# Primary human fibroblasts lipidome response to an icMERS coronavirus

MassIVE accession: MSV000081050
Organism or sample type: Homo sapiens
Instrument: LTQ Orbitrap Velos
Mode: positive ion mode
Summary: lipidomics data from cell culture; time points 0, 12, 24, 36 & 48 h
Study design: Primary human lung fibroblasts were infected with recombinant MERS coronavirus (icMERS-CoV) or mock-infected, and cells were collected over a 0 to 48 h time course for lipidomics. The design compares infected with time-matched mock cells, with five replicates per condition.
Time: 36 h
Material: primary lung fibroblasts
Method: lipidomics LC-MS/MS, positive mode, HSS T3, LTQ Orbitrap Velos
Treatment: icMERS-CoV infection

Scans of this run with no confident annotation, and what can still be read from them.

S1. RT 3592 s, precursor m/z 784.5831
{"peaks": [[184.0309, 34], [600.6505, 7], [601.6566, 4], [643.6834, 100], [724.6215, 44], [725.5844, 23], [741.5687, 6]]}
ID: Best ion formula, uncertain: C44H83NO8P+. This scan alone may not settle the call. Much of the strong signal is not assigned to this ion.

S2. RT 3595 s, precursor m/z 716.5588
{"peaks": [[325.2787, 4], [339.3151, 24], [364.3557, 4, "C24H46NO+"], [378.3170, 100, "C27H40N+"], [392.3195, 21], [698.6243, 15]]}
ID: Likely formula C40H78NO7P ([M+H]+, ion C40H79NO7P+). Likely class: Glycerophospholipids. This scan alone may not settle the call.

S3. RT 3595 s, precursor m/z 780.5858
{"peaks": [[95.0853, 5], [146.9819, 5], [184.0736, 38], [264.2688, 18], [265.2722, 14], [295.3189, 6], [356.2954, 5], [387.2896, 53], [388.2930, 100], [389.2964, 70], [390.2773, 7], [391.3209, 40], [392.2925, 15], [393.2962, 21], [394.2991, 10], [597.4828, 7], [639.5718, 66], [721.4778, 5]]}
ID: Best ion formula, uncertain: C45H81NO7P+. The selected precursor is its M+2 isotope peak.

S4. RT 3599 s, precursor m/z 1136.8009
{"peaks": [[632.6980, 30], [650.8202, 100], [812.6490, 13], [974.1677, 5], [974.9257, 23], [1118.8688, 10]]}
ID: Best ion formula, uncertain: C60H114NO18+. This scan alone may not settle the call.

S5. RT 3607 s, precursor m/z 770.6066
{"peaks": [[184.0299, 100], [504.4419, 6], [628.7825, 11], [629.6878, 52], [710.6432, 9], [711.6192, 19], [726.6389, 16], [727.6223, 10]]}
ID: Best ion formula, uncertain: C44H85NO7P+.

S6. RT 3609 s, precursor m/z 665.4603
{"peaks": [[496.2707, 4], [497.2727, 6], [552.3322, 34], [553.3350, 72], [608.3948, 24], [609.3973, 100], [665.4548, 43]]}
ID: Best ion formula, uncertain: C42H64O4P+. The selected precursor is its M+2 isotope peak.

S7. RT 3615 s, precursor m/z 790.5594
{"peaks": [[124.9997, 6, "C2H6O4P+"], [167.9794, 4], [184.0733, 100, "C5H15NO4P+"], [185.0769, 23], [186.0778, 16], [441.2373, 5]]}
ID: Tentatively the lipid PS 36:1 (C42H80NO10P, [M+H]+). The call may need more than this one scan.

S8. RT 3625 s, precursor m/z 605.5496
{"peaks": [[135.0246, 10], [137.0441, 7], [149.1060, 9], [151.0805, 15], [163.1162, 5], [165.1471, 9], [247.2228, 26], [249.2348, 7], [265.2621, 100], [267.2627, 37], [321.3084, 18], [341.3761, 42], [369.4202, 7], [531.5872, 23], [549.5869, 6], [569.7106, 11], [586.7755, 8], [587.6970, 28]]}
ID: Ion formula C39H73O4+; adduct and structure open. This scan alone may not settle the call.

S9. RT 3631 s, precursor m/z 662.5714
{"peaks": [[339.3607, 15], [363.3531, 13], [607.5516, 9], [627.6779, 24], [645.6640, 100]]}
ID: Ion formula C41H76NO5+; adduct and structure open. This scan alone may not settle the call. Much of the strong signal is not assigned to this ion.

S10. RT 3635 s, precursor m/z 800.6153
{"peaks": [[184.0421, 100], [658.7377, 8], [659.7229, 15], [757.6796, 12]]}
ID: Best ion formula, uncertain: C45H87NO8P+.

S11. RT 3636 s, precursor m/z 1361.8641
{"peaks": [[388.1216, 9], [996.7313, 88], [997.7345, 41], [1158.7849, 26, "C60H113NNaO18+"], [1159.7870, 14], [1361.8640, 100, "precursor"]]}
ID: Likely formula C68H126N2O23 ([M+Na]+, ion C68H126N2NaO23+).
Chance of each structure for C68H126N2O23 [M+Na]+: 12% Gb4Cer d18:1/24:0, CCCCCCCCCCCCCC=CC(O)C(COC1OC(CO)C(OC2OC(CO)C(OC3OC(CO)C(O)C(OC4OC(CO)C(O)C(O)C4NC(C)=O)C3O)C(O)C2O)C(O)C1O)NC(=O)CCCCCCCCCCCCCCCCCCCCCCC | 88% other

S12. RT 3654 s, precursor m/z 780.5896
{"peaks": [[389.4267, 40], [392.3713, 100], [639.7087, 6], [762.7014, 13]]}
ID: Best ion formula, uncertain: C45H83NO7P+. Much of the strong signal is not assigned to this ion.

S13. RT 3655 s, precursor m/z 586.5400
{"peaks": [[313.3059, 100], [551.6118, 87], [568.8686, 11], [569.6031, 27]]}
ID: Best ion formula, uncertain: C35H72NO5+. Much of the strong signal is not assigned to this ion.

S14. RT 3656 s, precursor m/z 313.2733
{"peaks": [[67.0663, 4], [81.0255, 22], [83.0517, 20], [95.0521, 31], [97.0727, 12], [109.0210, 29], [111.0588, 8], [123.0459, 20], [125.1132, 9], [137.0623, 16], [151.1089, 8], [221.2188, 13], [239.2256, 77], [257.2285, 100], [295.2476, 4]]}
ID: Best ion formula, uncertain: C19H37O3+. This scan alone may not settle the call. Much of the strong signal is not assigned to this ion.

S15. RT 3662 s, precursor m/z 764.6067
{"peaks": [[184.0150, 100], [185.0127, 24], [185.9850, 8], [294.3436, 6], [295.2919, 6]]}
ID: Tentatively the lipid PC 34:0 (C42H84NO8P, [M+H]+). The selected precursor is its M+2 isotope peak.
